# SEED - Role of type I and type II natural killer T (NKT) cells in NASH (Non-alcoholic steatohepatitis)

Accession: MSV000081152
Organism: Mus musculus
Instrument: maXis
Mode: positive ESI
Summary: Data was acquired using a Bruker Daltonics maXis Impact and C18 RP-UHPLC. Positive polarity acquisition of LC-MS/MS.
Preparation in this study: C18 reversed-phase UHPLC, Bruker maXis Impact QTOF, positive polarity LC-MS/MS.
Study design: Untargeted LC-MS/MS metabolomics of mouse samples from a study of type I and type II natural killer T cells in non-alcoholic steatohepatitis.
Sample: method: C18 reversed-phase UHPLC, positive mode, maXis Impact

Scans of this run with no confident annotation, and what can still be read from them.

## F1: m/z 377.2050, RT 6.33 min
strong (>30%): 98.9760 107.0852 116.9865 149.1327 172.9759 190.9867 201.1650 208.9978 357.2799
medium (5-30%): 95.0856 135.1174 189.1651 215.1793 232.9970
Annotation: Small ions: 149.1327 C11H17+, 135.1174 C10H15+, 95.0856 C7H11+.

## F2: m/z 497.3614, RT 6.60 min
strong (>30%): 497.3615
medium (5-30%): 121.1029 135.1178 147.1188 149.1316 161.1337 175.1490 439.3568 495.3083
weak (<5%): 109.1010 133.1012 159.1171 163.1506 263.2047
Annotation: Tentative composition C32H49O4+. A better scan would help confirm this.

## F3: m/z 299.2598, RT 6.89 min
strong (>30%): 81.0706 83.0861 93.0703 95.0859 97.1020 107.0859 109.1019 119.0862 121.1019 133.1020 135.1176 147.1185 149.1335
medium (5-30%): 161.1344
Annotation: Main product ions: 109.1019 C8H13+, 95.0859 C7H11+, 81.0706 C6H9+. Tentatively the lipid FA 16:1;O ethyl ester (C18H34O3, [M+H]+).

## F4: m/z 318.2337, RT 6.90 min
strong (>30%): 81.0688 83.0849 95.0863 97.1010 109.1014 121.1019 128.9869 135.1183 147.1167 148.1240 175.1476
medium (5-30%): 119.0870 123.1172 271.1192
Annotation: Small ions: 123.1172 C9H15+, 109.1014 C8H13+, 97.1010 C7H13+, 95.0863 C7H11+, 83.0849 C6H11+.

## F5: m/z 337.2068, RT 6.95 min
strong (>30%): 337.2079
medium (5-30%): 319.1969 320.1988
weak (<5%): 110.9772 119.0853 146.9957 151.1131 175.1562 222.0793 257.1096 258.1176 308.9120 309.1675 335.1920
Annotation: Losses from the precursor: H2O to 319.1969. Small ions: 151.1131 C10H15O+.

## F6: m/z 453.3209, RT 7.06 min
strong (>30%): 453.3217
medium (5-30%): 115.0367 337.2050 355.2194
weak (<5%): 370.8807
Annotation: Ion C24H46NaO6+, likely [M+Na]+ of C24H46O6; structure open.

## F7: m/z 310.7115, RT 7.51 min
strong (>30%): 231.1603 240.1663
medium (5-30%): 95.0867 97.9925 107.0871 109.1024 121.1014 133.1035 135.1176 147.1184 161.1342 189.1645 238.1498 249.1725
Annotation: Small ions: 109.1024 C8H13+, 107.0871 C8H11+, 95.0867 C7H11+.

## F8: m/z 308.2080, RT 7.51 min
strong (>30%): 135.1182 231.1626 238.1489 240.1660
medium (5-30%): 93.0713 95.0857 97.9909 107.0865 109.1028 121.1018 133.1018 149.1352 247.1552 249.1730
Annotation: Small ions: 135.1182 C10H15+, 133.1018 C10H13+, 121.1018 C9H13+, 107.0865 C8H11+, 95.0857 C7H11+.

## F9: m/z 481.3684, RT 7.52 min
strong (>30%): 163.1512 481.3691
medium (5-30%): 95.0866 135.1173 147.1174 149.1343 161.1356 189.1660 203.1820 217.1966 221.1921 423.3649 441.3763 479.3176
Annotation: Small ions: 147.1174 C11H15+, 135.1173 C10H15+, 95.0866 C7H11+.

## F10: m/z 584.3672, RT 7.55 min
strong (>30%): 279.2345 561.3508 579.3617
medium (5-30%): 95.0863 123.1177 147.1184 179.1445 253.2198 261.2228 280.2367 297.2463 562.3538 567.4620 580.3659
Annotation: Small ions: 147.1184 C11H15+, 123.1177 C9H15+, 95.0863 C7H11+.

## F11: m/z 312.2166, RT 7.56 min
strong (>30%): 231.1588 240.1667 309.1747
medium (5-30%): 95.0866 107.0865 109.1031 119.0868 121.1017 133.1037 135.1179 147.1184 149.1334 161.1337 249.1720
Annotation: Small ions: 147.1184 C11H15+, 135.1179 C10H15+, 121.1017 C9H13+, 119.0868 C9H11+, 107.0865 C8H11+.

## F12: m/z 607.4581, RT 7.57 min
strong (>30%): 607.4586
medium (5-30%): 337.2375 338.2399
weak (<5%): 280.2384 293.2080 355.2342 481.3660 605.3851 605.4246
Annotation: Tentative composition C34H64NaO7+.

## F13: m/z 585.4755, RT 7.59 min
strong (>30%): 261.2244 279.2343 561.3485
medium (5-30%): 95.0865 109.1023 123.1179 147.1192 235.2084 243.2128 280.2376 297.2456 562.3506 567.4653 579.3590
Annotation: Tentative composition C34H65O7+.

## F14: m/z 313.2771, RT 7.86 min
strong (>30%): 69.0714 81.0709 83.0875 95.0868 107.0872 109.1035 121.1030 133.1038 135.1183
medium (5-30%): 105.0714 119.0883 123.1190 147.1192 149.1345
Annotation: Ion formula C19H37O3+; adduct and structure open. A better scan would help confirm this. Much of the strong signal is not assigned to this ion.

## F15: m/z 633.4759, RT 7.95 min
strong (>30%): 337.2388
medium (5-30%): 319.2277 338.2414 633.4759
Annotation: Ion C36H66NaO7+, likely [M+Na]+ of C36H66O7; structure open.
Chance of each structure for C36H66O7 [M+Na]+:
CCCCCC=CCC(O)C(O)CCCCCCCC(=O)OC(CCCCCCCC(=O)O)C(O)CC=CCCCCC (in silico), p=0.06
CCCCCC=CCC(O)C(O)CCCCCCCC(=O)OC(CC=CCCCCC)C(O)CCCCCCCC(=O)O (in silico), p=0.03
CCCCCCC(O)CC=CCCCCCCC(O)C(=O)OC(CCCCCCC=CCC(O)CCCCCC)C(=O)O (in silico), p=0.03
something else, p=0.88

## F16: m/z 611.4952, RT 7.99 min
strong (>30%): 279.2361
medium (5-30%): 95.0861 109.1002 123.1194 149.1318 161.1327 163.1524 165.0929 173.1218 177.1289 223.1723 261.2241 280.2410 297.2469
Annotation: Small ions: 165.0929 C10H13O2+, 161.1327 C12H17+, 95.0861 C7H11+.

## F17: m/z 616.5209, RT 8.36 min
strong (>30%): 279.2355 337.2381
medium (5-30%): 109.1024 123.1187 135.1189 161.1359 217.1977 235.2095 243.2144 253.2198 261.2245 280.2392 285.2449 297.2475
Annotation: Peaks explained: 337.2381 C20H33O4+, 285.2449 C17H33O3+, 109.1024 C8H13+. Tentative composition C35H70NO7+. Much of the strong signal is not assigned to this ion.

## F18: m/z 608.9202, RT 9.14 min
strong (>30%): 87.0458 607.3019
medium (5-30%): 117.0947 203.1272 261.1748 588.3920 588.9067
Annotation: Reads as siloxane background ion. A better scan would help confirm this.

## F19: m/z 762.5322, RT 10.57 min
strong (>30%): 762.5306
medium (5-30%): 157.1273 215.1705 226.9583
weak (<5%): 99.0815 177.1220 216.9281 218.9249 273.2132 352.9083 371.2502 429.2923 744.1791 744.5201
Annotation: Losses from the precursor: H2O to 744.5201. Small ions: 99.0815 C6H11O+.

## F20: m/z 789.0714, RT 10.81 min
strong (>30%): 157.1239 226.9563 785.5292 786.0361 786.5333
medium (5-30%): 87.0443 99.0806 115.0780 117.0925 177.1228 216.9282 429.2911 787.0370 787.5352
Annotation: Small ions: 157.1239 C9H17O2+, 117.0925 C6H13O2+, 87.0443 C4H7O2+.

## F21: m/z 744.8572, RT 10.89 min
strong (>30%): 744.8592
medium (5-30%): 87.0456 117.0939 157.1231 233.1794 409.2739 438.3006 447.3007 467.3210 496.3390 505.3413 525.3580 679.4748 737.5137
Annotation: Small ions: 87.0456 C4H7O2+.

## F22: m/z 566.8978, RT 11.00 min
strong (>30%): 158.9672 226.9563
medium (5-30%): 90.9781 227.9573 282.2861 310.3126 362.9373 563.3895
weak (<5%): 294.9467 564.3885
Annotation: Reads as inorganic or metal-containing ion.

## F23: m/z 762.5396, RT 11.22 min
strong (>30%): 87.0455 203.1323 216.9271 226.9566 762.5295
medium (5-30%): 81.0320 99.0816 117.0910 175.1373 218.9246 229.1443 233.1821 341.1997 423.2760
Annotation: Small ions: 99.0816 C6H11O+, 87.0455 C4H7O2+.

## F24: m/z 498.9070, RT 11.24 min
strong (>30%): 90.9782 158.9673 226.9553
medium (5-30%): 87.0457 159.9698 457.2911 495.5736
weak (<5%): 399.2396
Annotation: Likely salt cluster ion: C7H3O10F6Na6+.

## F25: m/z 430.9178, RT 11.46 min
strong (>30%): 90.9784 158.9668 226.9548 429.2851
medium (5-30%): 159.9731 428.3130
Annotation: Likely salt cluster ion: C6H6O12Na7+.

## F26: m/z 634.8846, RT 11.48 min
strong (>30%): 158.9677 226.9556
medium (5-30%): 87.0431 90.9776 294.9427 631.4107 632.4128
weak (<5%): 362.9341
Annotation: Reads as inorganic or metal-containing ion.

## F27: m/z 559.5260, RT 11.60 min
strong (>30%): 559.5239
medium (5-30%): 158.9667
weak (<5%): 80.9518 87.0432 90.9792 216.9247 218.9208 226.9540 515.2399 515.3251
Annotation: Reads as inorganic or metal-containing ion.

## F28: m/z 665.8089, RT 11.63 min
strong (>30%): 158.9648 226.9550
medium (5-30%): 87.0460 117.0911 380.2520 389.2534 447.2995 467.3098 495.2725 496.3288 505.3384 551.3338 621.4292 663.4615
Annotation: Reads as inorganic or metal-containing ion. A better scan would help confirm this.

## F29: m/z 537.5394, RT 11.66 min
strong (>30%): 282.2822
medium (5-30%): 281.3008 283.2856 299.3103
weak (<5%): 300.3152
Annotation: Tentatively N-[2-(hexadecanoylamino)ethyl]hexadecanamide, CCCCCCCCCCCCCCCC(=O)NCCNC(=O)CCCCCCCCCCCCCCC or a related isomer (C34H68N2O2, [M+H]+). A better scan would help confirm this.
Chance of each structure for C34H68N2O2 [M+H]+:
N-[2-(hexadecanoylamino)ethyl]hexadecanamide, CCCCCCCCCCCCCCCC(=O)NCCNC(=O)CCCCCCCCCCCCCCC, p=0.57
something else, p=0.43
